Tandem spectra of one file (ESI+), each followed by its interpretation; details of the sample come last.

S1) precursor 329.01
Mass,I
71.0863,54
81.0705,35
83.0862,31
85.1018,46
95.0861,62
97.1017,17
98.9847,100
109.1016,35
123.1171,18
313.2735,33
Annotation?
Small ions: 123.1171 C9H15+, 109.1016 C8H13+, 97.1017 C7H13+, 95.0861 C7H11+, 85.1018 C6H13+, 83.0862 C6H11+, 81.0705 C6H9+, 71.0863 C5H11+. It comes off at 2221 s.

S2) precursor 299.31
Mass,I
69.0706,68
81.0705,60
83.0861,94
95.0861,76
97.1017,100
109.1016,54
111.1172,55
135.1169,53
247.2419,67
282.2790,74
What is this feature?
Small ions: 97.1017 C7H13+, 95.0861 C7H11+, 83.0861 C6H11+, 81.0705 C6H9+, 69.0706 C5H9+. It comes off at 2222 s.

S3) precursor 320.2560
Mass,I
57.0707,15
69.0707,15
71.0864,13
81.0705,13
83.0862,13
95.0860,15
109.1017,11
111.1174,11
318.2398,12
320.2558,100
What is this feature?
Small ions: 111.1174 C8H15+, 109.1017 C8H13+, 95.0860 C7H11+, 83.0862 C6H11+, 81.0705 C6H9+, 71.0864 C5H11+, 69.0707 C5H9+, 57.0707 C4H9+. It comes off at 2222 s.

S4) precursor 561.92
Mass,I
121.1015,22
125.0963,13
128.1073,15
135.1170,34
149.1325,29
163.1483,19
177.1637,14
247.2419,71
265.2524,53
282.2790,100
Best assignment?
Small ions: 163.1483 C12H19+, 149.1325 C11H17+, 135.1170 C10H15+, 128.1073 C7H14NO+, 125.0963 C8H13O+, 121.1015 C9H13+. It comes off at 2223 s.

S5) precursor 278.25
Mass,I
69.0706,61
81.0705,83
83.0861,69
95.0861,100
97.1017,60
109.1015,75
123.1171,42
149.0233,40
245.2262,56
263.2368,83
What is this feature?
Small ions: 123.1171 C9H15+, 109.1015 C8H13+, 97.1017 C7H13+, 95.0861 C7H11+, 83.0861 C6H11+, 81.0705 C6H9+, 69.0706 C5H9+. It comes off at 2223 s.

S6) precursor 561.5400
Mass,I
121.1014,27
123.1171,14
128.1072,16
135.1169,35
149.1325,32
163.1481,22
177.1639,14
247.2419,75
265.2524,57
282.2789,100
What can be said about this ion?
Small ions: 149.1325 C11H17+, 135.1169 C10H15+, 128.1072 C7H14NO+, 123.1171 C9H15+, 121.1014 C9H13+. It comes off at 2223 s.

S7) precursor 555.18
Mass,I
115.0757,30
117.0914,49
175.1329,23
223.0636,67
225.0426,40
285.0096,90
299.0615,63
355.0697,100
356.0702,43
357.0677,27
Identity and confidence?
Reads as siloxane background ion. It comes off at 2224 s.

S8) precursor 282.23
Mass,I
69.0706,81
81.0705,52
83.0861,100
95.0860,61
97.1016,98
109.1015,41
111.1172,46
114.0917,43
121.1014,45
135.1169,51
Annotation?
Small ions: 81.0705 C6H9+, 69.0706 C5H9+. It comes off at 2227 s.

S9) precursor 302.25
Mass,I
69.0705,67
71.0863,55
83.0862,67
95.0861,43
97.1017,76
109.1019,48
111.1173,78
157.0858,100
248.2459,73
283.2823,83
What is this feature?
Small ions: 111.1173 C8H15+, 109.1019 C8H13+, 97.1017 C7H13+, 95.0861 C7H11+, 83.0862 C6H11+, 71.0863 C5H11+, 69.0705 C5H9+. It comes off at 2227 s.

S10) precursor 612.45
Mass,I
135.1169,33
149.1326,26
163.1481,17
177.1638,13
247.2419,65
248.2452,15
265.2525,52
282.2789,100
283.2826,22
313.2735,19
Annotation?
Small ions: 149.1326 C11H17+, 135.1169 C10H15+. It comes off at 2228 s.

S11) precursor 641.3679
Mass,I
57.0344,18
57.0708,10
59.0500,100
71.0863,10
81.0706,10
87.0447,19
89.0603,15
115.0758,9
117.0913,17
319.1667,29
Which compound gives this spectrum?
Small ions: 117.0913 C6H13O2+, 115.0758 C6H11O2+, 89.0603 C4H9O2+, 87.0447 C4H7O2+, 81.0706 C6H9+, 71.0863 C5H11+, 59.0500 C3H7O+. It comes off at 2229 s.

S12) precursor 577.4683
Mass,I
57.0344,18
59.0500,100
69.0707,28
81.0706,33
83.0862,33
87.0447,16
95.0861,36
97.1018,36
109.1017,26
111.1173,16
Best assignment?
Small ions: 111.1173 C8H15+, 109.1017 C8H13+, 97.1018 C7H13+, 95.0861 C7H11+, 87.0447 C4H7O2+, 83.0862 C6H11+, 81.0706 C6H9+, 69.0707 C5H9+, 59.0500 C3H7O+. It comes off at 2231 s.

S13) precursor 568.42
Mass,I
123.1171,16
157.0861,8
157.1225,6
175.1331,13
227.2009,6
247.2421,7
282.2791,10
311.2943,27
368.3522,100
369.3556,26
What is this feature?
Small ions: 123.1171 C9H15+. It comes off at 2231 s.

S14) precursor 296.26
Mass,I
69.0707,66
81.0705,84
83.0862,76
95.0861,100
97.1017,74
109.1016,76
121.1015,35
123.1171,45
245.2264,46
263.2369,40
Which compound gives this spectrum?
Small ions: 123.1171 C9H15+, 121.1015 C9H13+, 109.1016 C8H13+, 97.1017 C7H13+, 95.0861 C7H11+, 83.0862 C6H11+, 81.0705 C6H9+, 69.0707 C5H9+. It comes off at 2234 s.

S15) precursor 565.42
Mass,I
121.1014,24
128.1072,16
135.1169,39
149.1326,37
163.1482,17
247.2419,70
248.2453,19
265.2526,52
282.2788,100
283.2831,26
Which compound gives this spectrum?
Small ions: 149.1326 C11H17+, 135.1169 C10H15+, 128.1072 C7H14NO+, 121.1014 C9H13+. It comes off at 2234 s.

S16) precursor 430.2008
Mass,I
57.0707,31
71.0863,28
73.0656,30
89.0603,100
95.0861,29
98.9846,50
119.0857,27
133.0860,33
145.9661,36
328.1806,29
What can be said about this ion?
Small ions: 119.0857 C9H11+, 95.0861 C7H11+, 89.0603 C4H9O2+, 73.0656 C4H9O+, 71.0863 C5H11+, 57.0707 C4H9+. It comes off at 2236 s.

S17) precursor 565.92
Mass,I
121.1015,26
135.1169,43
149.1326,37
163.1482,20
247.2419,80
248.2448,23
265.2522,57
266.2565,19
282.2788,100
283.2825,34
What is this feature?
Small ions: 163.1482 C12H19+, 149.1326 C11H17+, 135.1169 C10H15+, 121.1015 C9H13+. It comes off at 2237 s.

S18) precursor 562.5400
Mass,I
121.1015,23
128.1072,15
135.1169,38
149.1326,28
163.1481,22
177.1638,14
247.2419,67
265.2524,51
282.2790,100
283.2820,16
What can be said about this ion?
Small ions: 149.1326 C11H17+, 135.1169 C10H15+, 128.1072 C7H14NO+, 121.1015 C9H13+. It comes off at 2237 s.

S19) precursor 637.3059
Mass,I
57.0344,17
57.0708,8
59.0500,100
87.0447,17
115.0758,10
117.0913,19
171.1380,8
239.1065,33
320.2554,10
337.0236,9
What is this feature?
Small ions: 117.0913 C6H13O2+, 115.0758 C6H11O2+, 87.0447 C4H7O2+, 59.0500 C3H7O+. It comes off at 2238 s.

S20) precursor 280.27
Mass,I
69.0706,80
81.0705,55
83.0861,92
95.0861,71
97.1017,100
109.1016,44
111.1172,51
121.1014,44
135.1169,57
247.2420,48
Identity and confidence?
Small ions: 69.0706 C5H9+. It comes off at 2239 s.

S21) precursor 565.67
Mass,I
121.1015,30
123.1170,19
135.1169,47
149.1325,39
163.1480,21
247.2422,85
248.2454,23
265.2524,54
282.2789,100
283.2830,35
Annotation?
Small ions: 135.1169 C10H15+, 123.1170 C9H15+, 121.1015 C9H13+. It comes off at 2241 s.

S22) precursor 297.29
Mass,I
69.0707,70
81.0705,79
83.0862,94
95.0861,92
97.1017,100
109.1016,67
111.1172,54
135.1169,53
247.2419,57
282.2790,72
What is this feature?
Small ions: 111.1172 C8H15+, 109.1016 C8H13+, 97.1017 C7H13+, 95.0861 C7H11+, 83.0862 C6H11+, 81.0705 C6H9+, 69.0707 C5H9+. It comes off at 2241 s.

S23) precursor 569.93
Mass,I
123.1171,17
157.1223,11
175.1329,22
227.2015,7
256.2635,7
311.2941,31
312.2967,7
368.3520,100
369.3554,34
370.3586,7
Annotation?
Small ions: 123.1171 C9H15+. It comes off at 2242 s.

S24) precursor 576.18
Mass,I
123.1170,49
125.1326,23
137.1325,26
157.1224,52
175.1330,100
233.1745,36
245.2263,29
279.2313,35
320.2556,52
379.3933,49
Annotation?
Small ions: 137.1325 C10H17+, 125.1326 C9H17+, 123.1170 C9H15+. It comes off at 2243 s.

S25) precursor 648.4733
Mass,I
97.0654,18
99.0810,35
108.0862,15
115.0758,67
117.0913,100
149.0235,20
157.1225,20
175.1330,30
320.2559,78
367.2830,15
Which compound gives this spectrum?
Small ions: 117.0913 C6H13O2+, 115.0758 C6H11O2+, 99.0810 C6H11O+, 97.0654 C6H9O+. It comes off at 2244 s.

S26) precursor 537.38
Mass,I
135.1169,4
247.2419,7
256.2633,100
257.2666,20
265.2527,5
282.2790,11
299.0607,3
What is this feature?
No annotation. It comes off at 2245 s.

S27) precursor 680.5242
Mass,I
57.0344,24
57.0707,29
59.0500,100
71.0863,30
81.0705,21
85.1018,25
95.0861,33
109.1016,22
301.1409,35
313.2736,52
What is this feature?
Small ions: 109.1016 C8H13+, 95.0861 C7H11+, 85.1018 C6H13+, 81.0705 C6H9+, 71.0863 C5H11+, 59.0500 C3H7O+. It comes off at 2248 s.

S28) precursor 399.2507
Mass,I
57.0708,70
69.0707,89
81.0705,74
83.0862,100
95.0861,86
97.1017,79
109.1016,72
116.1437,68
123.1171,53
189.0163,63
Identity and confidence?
Small ions: 123.1171 C9H15+, 116.1437 C7H18N+, 109.1016 C8H13+, 97.1017 C7H13+, 95.0861 C7H11+, 83.0862 C6H11+, 81.0705 C6H9+, 69.0707 C5H9+. It comes off at 2250 s.

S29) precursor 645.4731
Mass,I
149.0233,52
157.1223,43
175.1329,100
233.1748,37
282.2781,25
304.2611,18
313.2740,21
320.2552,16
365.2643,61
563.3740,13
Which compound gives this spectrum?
No confident match or formula. It comes off at 2251 s.

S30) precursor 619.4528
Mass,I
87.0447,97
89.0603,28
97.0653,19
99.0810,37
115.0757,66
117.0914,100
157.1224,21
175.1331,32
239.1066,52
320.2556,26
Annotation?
Small ions: 117.0914 C6H13O2+, 115.0757 C6H11O2+, 99.0810 C6H11O+, 97.0653 C6H9O+, 89.0603 C4H9O2+, 87.0447 C4H7O2+. It comes off at 2252 s.

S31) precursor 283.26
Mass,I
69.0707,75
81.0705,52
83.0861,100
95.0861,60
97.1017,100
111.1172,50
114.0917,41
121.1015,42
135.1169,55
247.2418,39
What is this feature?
Small ions: 83.0861 C6H11+, 81.0705 C6H9+, 69.0707 C5H9+. It comes off at 2252 s.

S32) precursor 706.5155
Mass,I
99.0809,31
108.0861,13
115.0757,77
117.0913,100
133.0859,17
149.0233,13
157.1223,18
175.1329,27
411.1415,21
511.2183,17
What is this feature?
Small ions: 117.0913 C6H13O2+, 115.0757 C6H11O2+, 99.0809 C6H11O+. It comes off at 2252 s.

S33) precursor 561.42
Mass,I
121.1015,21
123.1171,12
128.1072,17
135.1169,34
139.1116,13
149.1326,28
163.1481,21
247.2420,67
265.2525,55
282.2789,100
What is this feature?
Small ions: 149.1326 C11H17+, 135.1169 C10H15+, 128.1072 C7H14NO+, 123.1171 C9H15+, 121.1015 C9H13+. It comes off at 2252 s.

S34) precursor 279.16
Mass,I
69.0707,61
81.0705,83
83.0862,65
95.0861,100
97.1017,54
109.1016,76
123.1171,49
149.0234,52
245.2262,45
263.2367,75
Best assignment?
Small ions: 123.1171 C9H15+, 109.1016 C8H13+, 97.1017 C7H13+, 95.0861 C7H11+, 83.0862 C6H11+, 81.0705 C6H9+, 69.0707 C5H9+. It comes off at 2253 s.

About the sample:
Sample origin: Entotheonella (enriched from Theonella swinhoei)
MS platform: Q Exactive
Preparation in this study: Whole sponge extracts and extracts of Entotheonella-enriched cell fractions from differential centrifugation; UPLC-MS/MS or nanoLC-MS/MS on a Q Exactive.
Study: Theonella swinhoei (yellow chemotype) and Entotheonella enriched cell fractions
